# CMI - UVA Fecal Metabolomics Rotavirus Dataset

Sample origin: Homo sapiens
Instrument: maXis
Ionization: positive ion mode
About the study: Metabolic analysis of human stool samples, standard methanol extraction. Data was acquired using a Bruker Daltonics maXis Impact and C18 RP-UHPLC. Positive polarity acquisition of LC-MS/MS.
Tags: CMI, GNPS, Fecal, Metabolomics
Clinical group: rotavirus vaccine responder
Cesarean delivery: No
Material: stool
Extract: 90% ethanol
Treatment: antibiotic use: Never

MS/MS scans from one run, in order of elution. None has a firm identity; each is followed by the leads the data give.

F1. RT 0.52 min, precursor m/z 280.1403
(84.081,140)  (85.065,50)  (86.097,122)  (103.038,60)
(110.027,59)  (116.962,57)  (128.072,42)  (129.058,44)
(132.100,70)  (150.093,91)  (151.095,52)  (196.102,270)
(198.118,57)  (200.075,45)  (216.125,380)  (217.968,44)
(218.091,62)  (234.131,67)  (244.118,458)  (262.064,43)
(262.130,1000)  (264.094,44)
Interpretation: Likely formula C11H21NO7 ([M+H]+, ion C11H22NO7+).
Annotated peaks: 84.081 C5H10N+ | 85.065 C5H9O+ | 86.097 C5H12N+ | 128.072 C6H10NO2+ | 150.093 C9H12NO+ | 216.125 C10H18NO4+ (CH2O2 + H2O lost) | 244.118 C11H18NO5+ (2 H2O lost) | 262.130 C11H20NO6+ (H2O lost)
Ranked candidates for C11H21NO7 [M+H]+: CC(C)C(NCC(=O)C(O)C(O)C(O)CO)C(=O)O 0.19 | N-(1-deoxy-fructopyranos-1-yl)-valine betaine, CC(C)C(NCC1(O)OCC(O)C(O)C1O)C(=O)O 0.14 | N-(1-Deoxy-1-fructosyl)valine, CC(C)C(NCC1(O)OC(CO)C(O)C1O)C(=O)O 0.07 | other 0.60

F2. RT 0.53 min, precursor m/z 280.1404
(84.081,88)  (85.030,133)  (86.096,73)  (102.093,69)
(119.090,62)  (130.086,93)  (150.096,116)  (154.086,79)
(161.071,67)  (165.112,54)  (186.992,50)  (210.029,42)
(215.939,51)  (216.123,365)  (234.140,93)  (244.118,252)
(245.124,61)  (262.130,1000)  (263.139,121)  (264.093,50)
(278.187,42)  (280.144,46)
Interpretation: Ion formula probably C11H22NO7+.
Annotated peaks: 84.081 C5H10N+ | 86.096 C5H12N+ | 102.093 C5H12NO+ | 130.086 C6H12NO2+ | 154.086 C8H12NO2+ | 244.118 C11H18NO5+ (2 H2O lost) | 262.130 C11H20NO6+ (H2O lost)
Ranked candidates for C11H21NO7 [M+H]+: CC(C)C(NCC(=O)C(O)C(O)C(O)CO)C(=O)O 0.15 | N-(1-deoxy-fructopyranos-1-yl)-valine betaine, CC(C)C(NCC1(O)OCC(O)C(O)C1O)C(=O)O 0.08 | N-(1-Deoxy-1-fructosyl)valine, CC(C)C(NCC1(O)OC(CO)C(O)C1O)C(=O)O 0.06 | O=C(O)C1CCCN1CC(O)C(O)C(O)C(O)CO (in silico) 0.05 | other 0.66

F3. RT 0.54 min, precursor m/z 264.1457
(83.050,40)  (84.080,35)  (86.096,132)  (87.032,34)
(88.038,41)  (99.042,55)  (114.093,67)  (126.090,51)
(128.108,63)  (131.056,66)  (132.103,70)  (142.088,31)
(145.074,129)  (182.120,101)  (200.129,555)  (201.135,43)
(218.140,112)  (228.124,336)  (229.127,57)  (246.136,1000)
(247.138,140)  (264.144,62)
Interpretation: Likely formula C11H21NO6 ([M+H]+, ion C11H22NO6+). A better scan would help confirm this.
Annotated peaks: 86.096 C5H12N+ | 128.108 C7H14NO+ | 132.103 C6H14NO2+ | 200.129 C10H18NO3+ (CH2O2 + H2O lost) | 218.140 C10H20NO4+ (CH2O2 lost) | 228.124 C11H18NO4+ (2 H2O lost) | 264.144 C11H22NO6+ precursor

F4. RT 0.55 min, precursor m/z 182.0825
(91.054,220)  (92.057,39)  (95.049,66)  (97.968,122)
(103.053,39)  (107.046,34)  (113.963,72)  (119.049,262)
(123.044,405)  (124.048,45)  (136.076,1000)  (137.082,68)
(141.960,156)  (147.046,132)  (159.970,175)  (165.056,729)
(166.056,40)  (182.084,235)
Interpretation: Likely Tyrosine, NC(Cc1ccc(O)cc1)C(=O)O (C9H11NO3, [M+H]+). Class: Carboxylic acids and derivatives. A better scan would help confirm this.
Annotated peaks: 91.054 C7H7+ benzyl/tropylium | 95.049 C6H7O+ from *c1ccc(O)cc1 | 119.049 C8H7O+ (CH5NO2 lost) | 123.044 C7H7O2+ (C2H5NO lost) | 136.076 C8H10NO+ tyrosine immonium | 147.046 C9H7O2+ (H2O + NH3 lost) | 165.056 C9H9O3+ (NH3 lost) | 182.084 C9H12NO3+ precursor
Ranked candidates for C9H11NO3 [M+H]+: Tyrosine, NC(Cc1ccc(O)cc1)C(=O)O 0.81 | other 0.19

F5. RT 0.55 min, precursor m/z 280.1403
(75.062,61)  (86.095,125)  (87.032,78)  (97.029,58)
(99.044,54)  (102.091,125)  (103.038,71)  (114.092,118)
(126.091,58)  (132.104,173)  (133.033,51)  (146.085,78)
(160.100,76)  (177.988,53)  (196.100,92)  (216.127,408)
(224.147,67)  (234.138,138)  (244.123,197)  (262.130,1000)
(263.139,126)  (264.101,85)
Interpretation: Ion formula probably C11H22NO7+. A better scan would help confirm this.
Annotated peaks: 97.029 C5H5O2+ | 99.044 C5H7O2+ | 102.091 C5H12NO+ | 114.092 C6H12NO+ | 126.091 C7H12NO+ | 262.130 C11H20NO6+ (H2O lost)
Ranked candidates for C11H21NO7 [M+H]+: CC(C)C(NCC(=O)C(O)C(O)C(O)CO)C(=O)O 0.22 | N-(1-deoxy-fructopyranos-1-yl)-valine betaine, CC(C)C(NCC1(O)OCC(O)C(O)C1O)C(=O)O 0.14 | N-(1-Deoxy-1-fructosyl)valine, CC(C)C(NCC1(O)OC(CO)C(O)C1O)C(=O)O 0.09 | other 0.55

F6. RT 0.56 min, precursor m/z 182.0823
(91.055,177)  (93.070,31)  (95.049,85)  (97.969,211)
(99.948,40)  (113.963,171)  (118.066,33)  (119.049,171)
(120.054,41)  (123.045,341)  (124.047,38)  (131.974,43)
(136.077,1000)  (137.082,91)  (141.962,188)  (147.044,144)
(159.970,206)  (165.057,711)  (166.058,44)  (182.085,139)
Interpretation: Likely Tyrosine, NC(Cc1ccc(O)cc1)C(=O)O (C9H11NO3, [M+H]+). Class: Carboxylic acids and derivatives. A better scan would help confirm this.
Annotated peaks: 91.055 C7H7+ benzyl/tropylium | 119.049 C8H7O+ (CH5NO2 lost) | 123.045 C7H7O2+ (C2H5NO lost) | 136.077 C8H10NO+ tyrosine immonium | 147.044 C9H7O2+ (H2O + NH3 lost)
Ranked candidates for C9H11NO3 [M+H]+: Tyrosine, NC(Cc1ccc(O)cc1)C(=O)O 0.87 | other 0.13

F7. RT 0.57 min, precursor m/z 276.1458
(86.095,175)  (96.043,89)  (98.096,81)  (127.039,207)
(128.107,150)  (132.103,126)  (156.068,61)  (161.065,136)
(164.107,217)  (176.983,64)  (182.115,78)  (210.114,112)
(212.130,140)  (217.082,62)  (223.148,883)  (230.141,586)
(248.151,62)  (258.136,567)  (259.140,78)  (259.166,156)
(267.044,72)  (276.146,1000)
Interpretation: The ion is C12H22NO6+. A better scan would help confirm this.

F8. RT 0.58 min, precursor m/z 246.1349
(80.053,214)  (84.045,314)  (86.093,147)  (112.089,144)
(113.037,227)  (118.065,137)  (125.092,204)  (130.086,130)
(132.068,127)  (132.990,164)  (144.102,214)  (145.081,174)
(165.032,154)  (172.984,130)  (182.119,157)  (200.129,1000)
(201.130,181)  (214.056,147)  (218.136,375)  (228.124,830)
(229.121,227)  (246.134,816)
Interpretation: The ion is C11H20NO5+.
